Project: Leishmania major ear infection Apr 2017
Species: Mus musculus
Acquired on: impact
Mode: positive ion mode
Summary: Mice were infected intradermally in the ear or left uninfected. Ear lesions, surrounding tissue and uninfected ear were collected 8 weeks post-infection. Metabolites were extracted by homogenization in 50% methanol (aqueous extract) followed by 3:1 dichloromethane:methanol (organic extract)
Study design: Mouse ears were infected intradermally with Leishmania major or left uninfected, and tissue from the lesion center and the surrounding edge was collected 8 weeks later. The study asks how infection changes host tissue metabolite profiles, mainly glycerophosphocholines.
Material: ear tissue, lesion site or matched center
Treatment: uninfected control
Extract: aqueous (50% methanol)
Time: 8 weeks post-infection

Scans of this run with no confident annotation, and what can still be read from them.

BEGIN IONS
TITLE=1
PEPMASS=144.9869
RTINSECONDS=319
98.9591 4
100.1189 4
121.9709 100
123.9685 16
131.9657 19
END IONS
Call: Reads as inorganic or metal-containing ion.

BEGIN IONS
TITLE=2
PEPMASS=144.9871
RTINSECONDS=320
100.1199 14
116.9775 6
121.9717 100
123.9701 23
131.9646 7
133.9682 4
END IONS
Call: Reads as inorganic or metal-containing ion.

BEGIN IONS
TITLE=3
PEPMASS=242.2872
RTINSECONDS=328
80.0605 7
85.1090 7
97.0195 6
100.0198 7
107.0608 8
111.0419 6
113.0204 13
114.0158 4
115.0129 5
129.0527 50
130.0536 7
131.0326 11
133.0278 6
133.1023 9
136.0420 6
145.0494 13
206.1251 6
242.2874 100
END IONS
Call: Unassigned.

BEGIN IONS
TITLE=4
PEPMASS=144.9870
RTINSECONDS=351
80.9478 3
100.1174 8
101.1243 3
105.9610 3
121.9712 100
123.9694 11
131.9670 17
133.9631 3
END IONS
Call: Reads as inorganic or metal-containing ion.

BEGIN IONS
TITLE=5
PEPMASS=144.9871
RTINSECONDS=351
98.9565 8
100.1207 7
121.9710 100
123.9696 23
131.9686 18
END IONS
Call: Reads as inorganic or metal-containing ion.

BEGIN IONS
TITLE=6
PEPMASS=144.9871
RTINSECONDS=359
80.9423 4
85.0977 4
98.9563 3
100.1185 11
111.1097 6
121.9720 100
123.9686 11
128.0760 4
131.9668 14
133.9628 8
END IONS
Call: Reads as inorganic or metal-containing ion.

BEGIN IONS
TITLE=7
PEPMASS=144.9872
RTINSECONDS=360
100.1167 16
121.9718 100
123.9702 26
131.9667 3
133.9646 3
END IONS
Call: Reads as inorganic or metal-containing ion.

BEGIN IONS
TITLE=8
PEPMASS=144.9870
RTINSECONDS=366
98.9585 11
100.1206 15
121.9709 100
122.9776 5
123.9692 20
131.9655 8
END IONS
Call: Reads as inorganic or metal-containing ion.

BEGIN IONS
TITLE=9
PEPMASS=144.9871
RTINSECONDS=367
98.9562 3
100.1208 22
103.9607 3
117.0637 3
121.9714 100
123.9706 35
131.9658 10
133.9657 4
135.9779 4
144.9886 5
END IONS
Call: Reads as inorganic or metal-containing ion.

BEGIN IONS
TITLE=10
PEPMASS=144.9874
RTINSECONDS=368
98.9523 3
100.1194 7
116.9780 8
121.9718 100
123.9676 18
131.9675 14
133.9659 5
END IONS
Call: Reads as inorganic or metal-containing ion.

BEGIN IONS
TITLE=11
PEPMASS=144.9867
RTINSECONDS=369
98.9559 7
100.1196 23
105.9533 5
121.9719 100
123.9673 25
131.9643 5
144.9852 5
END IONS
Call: Reads as inorganic or metal-containing ion.

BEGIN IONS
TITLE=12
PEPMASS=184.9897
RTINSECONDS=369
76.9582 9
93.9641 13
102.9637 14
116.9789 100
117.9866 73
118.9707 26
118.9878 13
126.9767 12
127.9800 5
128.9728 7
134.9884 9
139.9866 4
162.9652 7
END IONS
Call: Reads as inorganic or metal-containing ion.

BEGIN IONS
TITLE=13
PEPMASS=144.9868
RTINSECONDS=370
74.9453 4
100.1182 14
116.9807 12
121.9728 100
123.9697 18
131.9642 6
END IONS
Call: Reads as inorganic or metal-containing ion.

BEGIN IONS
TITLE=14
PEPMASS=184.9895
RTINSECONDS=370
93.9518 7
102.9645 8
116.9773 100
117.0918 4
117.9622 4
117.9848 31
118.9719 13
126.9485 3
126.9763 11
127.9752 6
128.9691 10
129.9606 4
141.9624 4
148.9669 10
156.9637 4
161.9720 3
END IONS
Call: Reads as inorganic or metal-containing ion.

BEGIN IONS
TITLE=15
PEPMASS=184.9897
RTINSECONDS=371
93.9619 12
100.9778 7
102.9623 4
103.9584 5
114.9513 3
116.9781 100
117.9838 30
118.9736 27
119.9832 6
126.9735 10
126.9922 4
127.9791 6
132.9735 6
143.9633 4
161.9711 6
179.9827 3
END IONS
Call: Reads as inorganic or metal-containing ion.

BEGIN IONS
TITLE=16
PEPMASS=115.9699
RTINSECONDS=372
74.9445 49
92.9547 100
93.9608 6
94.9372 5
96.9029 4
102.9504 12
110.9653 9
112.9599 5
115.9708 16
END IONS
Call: Reads as inorganic or metal-containing ion.

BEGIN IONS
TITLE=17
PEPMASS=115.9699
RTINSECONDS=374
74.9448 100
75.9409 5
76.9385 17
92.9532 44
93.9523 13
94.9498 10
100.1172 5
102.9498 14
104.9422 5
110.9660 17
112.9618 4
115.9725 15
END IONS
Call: Reads as inorganic or metal-containing ion.

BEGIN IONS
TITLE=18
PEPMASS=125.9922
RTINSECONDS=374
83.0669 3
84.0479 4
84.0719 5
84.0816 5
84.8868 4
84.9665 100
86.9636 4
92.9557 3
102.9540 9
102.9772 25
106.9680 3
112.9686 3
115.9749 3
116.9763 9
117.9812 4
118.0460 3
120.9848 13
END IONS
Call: Reads as inorganic or metal-containing ion.

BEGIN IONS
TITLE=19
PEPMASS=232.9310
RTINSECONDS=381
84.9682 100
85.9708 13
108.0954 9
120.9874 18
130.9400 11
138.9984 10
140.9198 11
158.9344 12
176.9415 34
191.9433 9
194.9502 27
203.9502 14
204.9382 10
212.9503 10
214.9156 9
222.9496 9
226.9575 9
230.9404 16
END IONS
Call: Reads as inorganic or metal-containing ion. A better scan would help confirm this.

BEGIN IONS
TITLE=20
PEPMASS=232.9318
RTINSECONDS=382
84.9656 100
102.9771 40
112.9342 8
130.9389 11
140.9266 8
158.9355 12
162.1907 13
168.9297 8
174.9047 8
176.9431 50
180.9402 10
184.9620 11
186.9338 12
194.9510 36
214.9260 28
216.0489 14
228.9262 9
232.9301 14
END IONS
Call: Reads as inorganic or metal-containing ion. A better scan would help confirm this.

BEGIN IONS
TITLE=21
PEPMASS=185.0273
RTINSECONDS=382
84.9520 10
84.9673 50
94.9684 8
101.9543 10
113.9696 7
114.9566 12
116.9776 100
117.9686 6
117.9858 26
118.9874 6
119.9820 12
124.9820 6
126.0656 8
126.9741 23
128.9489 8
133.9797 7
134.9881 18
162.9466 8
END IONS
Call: Reads as inorganic or metal-containing ion. A better scan would help confirm this.

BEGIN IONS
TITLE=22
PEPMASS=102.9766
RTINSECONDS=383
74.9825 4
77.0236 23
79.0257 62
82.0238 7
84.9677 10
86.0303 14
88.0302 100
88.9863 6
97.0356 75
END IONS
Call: Precursor loses H2O to 84.9677.

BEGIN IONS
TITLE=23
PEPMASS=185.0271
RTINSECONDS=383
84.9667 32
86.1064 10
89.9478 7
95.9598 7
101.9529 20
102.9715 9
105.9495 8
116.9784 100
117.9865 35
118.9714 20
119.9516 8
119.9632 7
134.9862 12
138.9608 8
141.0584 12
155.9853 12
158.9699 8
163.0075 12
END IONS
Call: Reads as inorganic or metal-containing ion. A better scan would help confirm this.

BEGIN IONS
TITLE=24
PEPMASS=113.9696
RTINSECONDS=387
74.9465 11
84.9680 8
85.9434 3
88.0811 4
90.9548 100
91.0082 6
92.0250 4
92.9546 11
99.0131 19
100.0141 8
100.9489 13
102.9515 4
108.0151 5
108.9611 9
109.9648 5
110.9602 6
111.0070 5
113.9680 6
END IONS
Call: Reads as inorganic or metal-containing ion. A better scan would help confirm this.

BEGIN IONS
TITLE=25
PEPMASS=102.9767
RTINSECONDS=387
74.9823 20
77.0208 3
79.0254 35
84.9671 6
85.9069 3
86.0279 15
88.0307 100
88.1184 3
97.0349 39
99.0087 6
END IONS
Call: Precursor loses CO to 74.9823.
